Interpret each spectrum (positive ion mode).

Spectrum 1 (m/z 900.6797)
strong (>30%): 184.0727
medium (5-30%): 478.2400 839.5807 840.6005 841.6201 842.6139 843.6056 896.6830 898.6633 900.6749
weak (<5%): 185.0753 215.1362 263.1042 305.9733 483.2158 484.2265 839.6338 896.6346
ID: Tentative composition C54H95NO7P+. (p = 0.75). RT = 9.6 min.
Peak formulas, by exact mass: 263.1042: C18H15O2+ | 900.6749: precursor

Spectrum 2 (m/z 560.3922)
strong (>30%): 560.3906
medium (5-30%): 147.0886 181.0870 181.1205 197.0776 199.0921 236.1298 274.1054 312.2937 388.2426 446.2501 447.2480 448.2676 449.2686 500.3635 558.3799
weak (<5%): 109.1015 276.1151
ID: Tentative composition C31H55NNaO6+. A better scan would help confirm this. RT = 9.6 min

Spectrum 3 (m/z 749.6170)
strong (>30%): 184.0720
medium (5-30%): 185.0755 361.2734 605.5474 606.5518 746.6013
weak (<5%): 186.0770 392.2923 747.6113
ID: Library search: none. Formula candidates: C41H86N2O7P+, score 0.16. RT = 9.6 min

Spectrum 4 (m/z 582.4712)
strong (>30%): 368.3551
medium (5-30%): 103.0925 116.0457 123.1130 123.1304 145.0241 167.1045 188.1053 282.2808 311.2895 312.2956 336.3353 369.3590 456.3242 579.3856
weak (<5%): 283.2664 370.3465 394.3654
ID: The ion is C34H64NO6+. A better scan would help confirm this. RT = 9.8 min

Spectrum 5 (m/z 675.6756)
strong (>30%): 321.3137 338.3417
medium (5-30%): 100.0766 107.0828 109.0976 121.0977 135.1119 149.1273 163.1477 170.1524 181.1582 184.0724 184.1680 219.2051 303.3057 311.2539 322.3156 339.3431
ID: Tentative composition C44H87N2O2+. A better scan would help confirm this. RT = 9.9 min

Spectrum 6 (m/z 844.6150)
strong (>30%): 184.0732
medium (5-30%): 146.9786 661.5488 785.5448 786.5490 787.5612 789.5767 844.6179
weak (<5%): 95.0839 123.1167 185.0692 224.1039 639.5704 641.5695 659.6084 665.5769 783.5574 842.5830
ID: Tentative composition C48H88NNaO7P+. (p = 0.52). RT = 9.9 min.
Peak formulas, by exact mass: 785.5448: C45H79NaO7P+ (C3H9N lost) | 789.5767: C47H82O7P+ (CH6NNa lost) | 844.6179: precursor

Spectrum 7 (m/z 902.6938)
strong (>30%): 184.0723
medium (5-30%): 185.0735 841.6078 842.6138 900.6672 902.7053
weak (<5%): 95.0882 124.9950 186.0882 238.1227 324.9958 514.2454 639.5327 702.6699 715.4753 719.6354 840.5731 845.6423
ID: Tentative composition C54H97NO7P+. (p = 0.67). RT = 10.0 min

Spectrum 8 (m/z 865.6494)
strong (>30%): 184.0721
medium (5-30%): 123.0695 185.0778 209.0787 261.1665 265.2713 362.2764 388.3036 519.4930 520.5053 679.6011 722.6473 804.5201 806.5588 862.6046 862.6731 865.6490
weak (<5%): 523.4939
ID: Probably PC 42:5, C50H90NO8P, as [M+H]+. What was isolated is the M+1 isotope of that ion. (p = 0.76). RT = 10.0 min

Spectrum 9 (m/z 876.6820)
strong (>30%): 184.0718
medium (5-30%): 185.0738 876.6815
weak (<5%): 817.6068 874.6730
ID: Likely formula C52H94NO7P ([M+H]+, ion C52H95NO7P+). (p = 0.87). RT = 10.0 min

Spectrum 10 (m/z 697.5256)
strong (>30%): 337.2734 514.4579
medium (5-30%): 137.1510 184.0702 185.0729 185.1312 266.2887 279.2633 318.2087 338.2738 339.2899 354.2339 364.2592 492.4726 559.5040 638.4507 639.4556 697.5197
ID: A weak lead: SM 32:1;O2, C37H75N2O6P, [M+Na]+. A better scan would help confirm this. (p = 0.69). RT = 10.0 min.
Peak formulas, by exact mass: 185.1312: C14H17+ | 279.2633: C17H36NaO+ | 638.4507: C34H66NNaO6P+ (C3H9N lost) | 697.5197: precursor

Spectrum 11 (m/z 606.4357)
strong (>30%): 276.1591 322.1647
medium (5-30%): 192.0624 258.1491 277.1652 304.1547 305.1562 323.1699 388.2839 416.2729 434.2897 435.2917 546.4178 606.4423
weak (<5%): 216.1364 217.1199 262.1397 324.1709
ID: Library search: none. Formula candidates: C32H64NO7S+, score 0.21. RT = 10.1 min

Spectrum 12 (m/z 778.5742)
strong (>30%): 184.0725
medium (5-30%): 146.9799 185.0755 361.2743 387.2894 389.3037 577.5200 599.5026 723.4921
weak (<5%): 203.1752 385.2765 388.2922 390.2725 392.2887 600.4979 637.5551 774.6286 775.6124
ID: Likely formula C45H80NO7P ([M+H]+, ion C45H81NO7P+). (p = 0.74). RT = 10.1 min.
Peak formulas, by exact mass: 361.2743: C26H35N+• | 389.3037: C25H41O3+

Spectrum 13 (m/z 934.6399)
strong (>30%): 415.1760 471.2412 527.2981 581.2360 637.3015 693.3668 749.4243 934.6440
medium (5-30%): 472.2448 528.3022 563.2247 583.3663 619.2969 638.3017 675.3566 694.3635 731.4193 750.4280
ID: Tentative composition C56H88NO10+. This ion alone may not settle the call. (p = 0.76). RT = 10.1 min.
Peak formulas, by exact mass: 415.1760: C26H25NO4+• | 471.2412: C23H37NO9+• | 527.2981: C31H43O7+ | 581.2360: C32H37O10+ | 583.3663: C31H53NO9+• | 638.3017: C36H46O10+• | 694.3635: C40H54O10+• | 749.4243: C44H61O10+ | 750.4280: C44H62O10+• | 934.6440: precursor

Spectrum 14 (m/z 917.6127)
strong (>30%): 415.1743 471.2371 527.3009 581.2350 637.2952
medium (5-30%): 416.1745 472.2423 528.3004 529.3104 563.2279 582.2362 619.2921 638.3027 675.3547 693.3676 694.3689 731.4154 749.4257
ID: Tentative composition C56H85O10+. RT = 10.1 min

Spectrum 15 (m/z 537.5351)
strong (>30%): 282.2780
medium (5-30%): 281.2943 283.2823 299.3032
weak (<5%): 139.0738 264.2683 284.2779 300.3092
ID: Tentatively N-[2-(hexadecanoylamino)ethyl]hexadecanamide, CCCCCCCCCCCCCCCC(=O)NCCNC(=O)CCCCCCCCCCCCCCC or a related isomer (C34H68N2O2, [M+H]+). (p = 0.67). RT = 10.1 min.
Chance of each structure for C34H68N2O2 [M+H]+: N-[2-(hexadecanoylamino)ethyl]hexadecanamide, CCCCCCCCCCCCCCCC(=O)NCCNC(=O)CCCCCCCCCCCCCCC (0.67) | not listed (0.33)
Peak formulas, by exact mass: 281.2943: C18H37N2+ | 282.2780: C18H36NO+ | 299.3032: C18H39N2O+

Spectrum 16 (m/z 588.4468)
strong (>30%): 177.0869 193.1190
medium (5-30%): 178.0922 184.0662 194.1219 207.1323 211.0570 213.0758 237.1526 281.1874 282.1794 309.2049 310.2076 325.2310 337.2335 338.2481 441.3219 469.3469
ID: Tentative composition C32H62NO8+. A better scan would help confirm this. Some main peaks are unassigned, so the spectrum may be mixed. RT = 10.2 min

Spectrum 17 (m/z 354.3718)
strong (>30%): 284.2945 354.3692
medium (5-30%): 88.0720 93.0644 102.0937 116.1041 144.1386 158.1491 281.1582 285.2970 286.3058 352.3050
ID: Likely formula C23H47NO ([M+H]+, ion C23H48NO+). A better scan would help confirm this. (p = 0.82). RT = 10.2 min.
Peak formulas, by exact mass: 284.2945: C18H38NO+ (C5H10 lost) | 354.3692: precursor

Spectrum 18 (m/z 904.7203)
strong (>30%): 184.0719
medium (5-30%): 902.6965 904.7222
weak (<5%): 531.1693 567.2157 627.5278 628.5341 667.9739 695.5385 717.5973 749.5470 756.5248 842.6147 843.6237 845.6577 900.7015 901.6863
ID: Likely formula C54H98NO7P ([M+H]+, ion C54H99NO7P+). (p = 0.88). RT = 10.2 min.
Peak formulas, by exact mass: 627.5278: C41H71O4+

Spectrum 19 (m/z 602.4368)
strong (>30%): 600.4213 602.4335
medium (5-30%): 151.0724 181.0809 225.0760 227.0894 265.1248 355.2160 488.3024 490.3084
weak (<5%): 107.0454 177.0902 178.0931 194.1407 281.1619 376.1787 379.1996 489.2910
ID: Tentative composition C34H61NNaO6+. A better scan would help confirm this. RT = 10.3 min

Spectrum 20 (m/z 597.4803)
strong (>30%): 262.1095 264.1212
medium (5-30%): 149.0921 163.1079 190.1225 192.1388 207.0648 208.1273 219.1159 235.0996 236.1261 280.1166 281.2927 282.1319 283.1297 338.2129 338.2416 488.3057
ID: Tentative composition C34H65N2O6+. This ion alone may not settle the call. (p = 0.66). RT = 10.4 min.
Peak formulas, by exact mass: 190.1225: C12H16NO+ | 207.0648: C11H11O4+ | 219.1159: C17H15+ | 236.1261: C13H18NO3+ | 264.1212: C14H18NO4+ | 280.1166: C14H18NO5+ | 281.2927: C18H37N2+ | 282.1319: C14H20NO5+ | 283.1297: C18H19O3+

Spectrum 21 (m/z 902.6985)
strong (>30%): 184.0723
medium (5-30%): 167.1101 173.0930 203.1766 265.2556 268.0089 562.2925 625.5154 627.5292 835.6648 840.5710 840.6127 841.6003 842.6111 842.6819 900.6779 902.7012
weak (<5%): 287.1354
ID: Tentative composition C54H97NO7P+. (p = 0.68). RT = 10.4 min.
Peak formulas, by exact mass: 627.5292: C41H71O4+ | 902.7012: precursor

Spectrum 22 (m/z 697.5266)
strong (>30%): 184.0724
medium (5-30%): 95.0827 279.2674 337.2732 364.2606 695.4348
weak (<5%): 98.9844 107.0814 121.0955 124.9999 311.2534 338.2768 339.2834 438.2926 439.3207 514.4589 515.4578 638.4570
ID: Tentative composition C37H75N2NaO6P+. A better scan would help confirm this. (p = 0.71). RT = 10.5 min.
Peak formulas, by exact mass: 279.2674: C19H35O+ | 339.2834: C19H40NaO3+

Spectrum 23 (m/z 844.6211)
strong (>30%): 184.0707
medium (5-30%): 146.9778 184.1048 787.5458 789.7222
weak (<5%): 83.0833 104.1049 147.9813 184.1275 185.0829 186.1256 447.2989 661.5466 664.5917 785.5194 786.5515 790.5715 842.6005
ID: Tentative composition C48H88NNaO7P+. (p = 0.52). RT = 10.5 min.
Peak formulas, by exact mass: 787.5458: C44H79NNaO7P+•

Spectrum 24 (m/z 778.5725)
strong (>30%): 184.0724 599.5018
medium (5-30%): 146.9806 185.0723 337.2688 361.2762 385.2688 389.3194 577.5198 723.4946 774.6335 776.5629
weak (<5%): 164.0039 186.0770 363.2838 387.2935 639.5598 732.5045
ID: Likely formula C45H80NO7P ([M+H]+, ion C45H81NO7P+). (p = 0.73). RT = 10.6 min.
Peak formulas, by exact mass: 389.3194: C29H41+ | 577.5198: C40H67NO+•

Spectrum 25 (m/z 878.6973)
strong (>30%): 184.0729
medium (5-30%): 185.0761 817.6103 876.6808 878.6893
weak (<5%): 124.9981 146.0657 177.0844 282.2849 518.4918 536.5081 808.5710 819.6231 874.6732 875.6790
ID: Likely formula C52H96NO7P ([M+H]+, ion C52H97NO7P+). Class: Glycerophospholipids. A better scan would help confirm this. (p = 0.92). RT = 10.6 min

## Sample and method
Organism: Homo sapiens
Acquired on: maXis
Preparation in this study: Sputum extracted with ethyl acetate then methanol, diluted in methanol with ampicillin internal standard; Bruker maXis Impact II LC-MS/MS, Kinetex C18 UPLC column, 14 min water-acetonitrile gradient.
Sample: method: Bruker maXis Impact II, C18 reversed-phase LC-MS/MS; material: sputum; clinical group: cystic fibrosis; extract: ethyl acetate and methanol
Study: Longitudinal CF Sputum Samples
